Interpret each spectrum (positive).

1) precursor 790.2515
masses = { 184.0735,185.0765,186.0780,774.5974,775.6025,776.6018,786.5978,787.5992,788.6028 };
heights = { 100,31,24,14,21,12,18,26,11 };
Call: Reads as siloxane background ion. A better scan would help confirm this. Eluted at 6.9 min.

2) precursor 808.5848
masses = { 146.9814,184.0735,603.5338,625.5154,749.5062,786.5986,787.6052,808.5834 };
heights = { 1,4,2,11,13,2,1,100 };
assignment = ["C2H5NaO4P+","","","","C41H75NaO8P+ (C3H9N lost)","","","precursor"]
Call: Tentative composition C44H84NNaO8P+. Class: Glycerophospholipids. Eluted at 6.9 min.

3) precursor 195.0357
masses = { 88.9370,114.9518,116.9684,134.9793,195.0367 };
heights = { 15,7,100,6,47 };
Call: Reads as inorganic or metal-containing ion. Eluted at 7.0 min.

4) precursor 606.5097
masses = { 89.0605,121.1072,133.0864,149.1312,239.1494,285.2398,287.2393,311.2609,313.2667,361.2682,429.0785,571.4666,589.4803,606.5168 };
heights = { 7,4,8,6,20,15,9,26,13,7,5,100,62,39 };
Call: Composition C37H68NO5+; not identified further. A better scan would help confirm this. Eluted at 7.0 min.

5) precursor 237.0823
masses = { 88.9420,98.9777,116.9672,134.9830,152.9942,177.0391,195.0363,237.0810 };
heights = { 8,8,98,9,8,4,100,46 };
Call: Probably not a sample metabolite as such: calcium adduct ion, CaC8H21O3S+. Eluted at 7.0 min.

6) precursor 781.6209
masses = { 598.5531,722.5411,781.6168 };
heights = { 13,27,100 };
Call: Tentative composition C43H87N2NaO6P+. A better scan would help confirm this. Eluted at 7.2 min.

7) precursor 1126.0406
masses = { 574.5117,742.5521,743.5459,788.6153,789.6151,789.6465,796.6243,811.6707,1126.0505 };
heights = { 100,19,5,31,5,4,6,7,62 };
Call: Tentative composition C70H138N2NaO6+. Another ion of the same compound would help confirm this. Much of the strong signal is not assigned to this ion. Eluted at 7.2 min.

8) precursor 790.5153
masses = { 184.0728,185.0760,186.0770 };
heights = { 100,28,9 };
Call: Probably PE O-38:5, C43H78NO7P, as [M+K]+. Another ion of the same compound would help confirm this. Eluted at 7.3 min.

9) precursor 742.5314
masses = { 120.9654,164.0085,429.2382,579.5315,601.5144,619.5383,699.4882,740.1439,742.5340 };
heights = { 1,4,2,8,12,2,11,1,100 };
assignment = ["","C2H8NNaO4P+","C20H39NaO6P+","","C37H70NaO4+ (C2H8NO4P lost)","","","","precursor"]
Call: Tentatively the lipid PE 34:0 (C39H78NO8P, [M+Na]+). Eluted at 7.3 min.

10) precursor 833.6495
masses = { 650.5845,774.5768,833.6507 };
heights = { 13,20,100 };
assignment = ["","C44H82NNaO6P+ (C3H9N lost)","precursor"]
Call: Probably SM 42:3;O2, C47H91N2O6P, as [M+Na]+. Eluted at 7.3 min.

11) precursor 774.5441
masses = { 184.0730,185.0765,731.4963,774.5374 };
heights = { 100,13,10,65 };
assignment = ["","","C41H73NaO7P+ (C2H5N lost)","precursor"]
Call: Tentative composition C43H78NNaO7P+. A better scan would help confirm this. Eluted at 7.4 min.

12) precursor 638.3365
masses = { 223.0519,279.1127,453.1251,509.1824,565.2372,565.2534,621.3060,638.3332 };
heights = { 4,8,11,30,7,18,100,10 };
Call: Tentative composition C33H54NO7P2+. Eluted at 7.4 min.

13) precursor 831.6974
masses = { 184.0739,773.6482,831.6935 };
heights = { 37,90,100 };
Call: Tentative composition C47H96N2O7P+. Another ion of the same compound would help confirm this. Eluted at 7.5 min.

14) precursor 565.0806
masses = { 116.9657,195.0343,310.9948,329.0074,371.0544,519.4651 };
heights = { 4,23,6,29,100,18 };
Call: Ranked ion formulas (unconfirmed): C16H27N2O16P2+ (score 0.10, explains 79%). Eluted at 7.5 min.

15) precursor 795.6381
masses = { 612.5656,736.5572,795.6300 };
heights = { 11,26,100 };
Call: Tentative composition C44H89N2NaO6P+. A better scan would help confirm this. Eluted at 7.5 min.

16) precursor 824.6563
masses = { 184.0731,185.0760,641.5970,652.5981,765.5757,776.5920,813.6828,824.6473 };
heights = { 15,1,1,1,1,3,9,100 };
assignment = ["C5H15NO4P+","","","","C45H82O7P+ (C3H9N lost)","C46H83NO6P+ (C2H8O lost)","","precursor"]
Call: Likely formula C48H90NO7P ([M+H]+, ion C48H91NO7P+). Eluted at 7.6 min.

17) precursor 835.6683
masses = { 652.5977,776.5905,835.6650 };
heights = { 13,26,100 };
assignment = ["","C44H84NNaO6P+ (C3H9N lost)","precursor"]
Call: Likely formula C47H93N2O6P ([M+Na]+, ion C47H93N2NaO6P+). Eluted at 7.7 min.

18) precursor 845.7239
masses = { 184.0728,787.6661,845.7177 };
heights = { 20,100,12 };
assignment = ["C9H12O4+•","C46H91O9+ (C2H6N2 lost)","precursor"]
Call: Probably HexCer 42:1;O3, C48H93NO9, as [M+NH4]+. A better scan would help confirm this. Eluted at 7.7 min.

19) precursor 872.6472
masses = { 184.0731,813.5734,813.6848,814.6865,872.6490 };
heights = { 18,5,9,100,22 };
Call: Tentative composition C50H92NNaO7P+. Much of the strong signal is not assigned to this ion. Eluted at 7.8 min.

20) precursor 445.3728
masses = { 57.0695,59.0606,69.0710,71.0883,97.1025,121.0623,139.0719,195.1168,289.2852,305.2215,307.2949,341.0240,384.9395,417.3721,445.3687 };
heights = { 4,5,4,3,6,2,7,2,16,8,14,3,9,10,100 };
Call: Fragments with one fitting formula: 59.0606 C2H7N2+, 57.0695 C4H9+. Eluted at 7.8 min.

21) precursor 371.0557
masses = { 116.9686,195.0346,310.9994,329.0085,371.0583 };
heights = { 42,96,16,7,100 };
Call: Reads as metal adduct ion. A better scan would help confirm this. Eluted at 7.9 min.

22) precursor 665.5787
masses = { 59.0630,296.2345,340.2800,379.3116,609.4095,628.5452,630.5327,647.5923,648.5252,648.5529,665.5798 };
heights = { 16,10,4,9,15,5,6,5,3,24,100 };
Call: Tentative composition C40H77N2O5+. Another ion of the same compound would help confirm this. Eluted at 7.9 min.

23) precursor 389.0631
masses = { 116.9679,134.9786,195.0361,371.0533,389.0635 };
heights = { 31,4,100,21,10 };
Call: Possibly a dimer of the ion at 195.0361. Neutral losses: H2O to 371.0533. Eluted at 7.9 min.

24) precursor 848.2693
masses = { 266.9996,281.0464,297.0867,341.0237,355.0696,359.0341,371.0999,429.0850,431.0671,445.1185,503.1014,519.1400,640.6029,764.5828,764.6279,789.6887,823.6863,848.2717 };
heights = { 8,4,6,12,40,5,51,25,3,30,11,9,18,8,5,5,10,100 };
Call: Reads as siloxane background ion. Eluted at 8.0 min.

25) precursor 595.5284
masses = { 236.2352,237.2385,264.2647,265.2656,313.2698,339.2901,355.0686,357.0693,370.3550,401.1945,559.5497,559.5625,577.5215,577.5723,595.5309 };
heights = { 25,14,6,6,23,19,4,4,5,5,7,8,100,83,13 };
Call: Tentative composition C37H71O5+. A better scan would help confirm this. Eluted at 8.1 min.

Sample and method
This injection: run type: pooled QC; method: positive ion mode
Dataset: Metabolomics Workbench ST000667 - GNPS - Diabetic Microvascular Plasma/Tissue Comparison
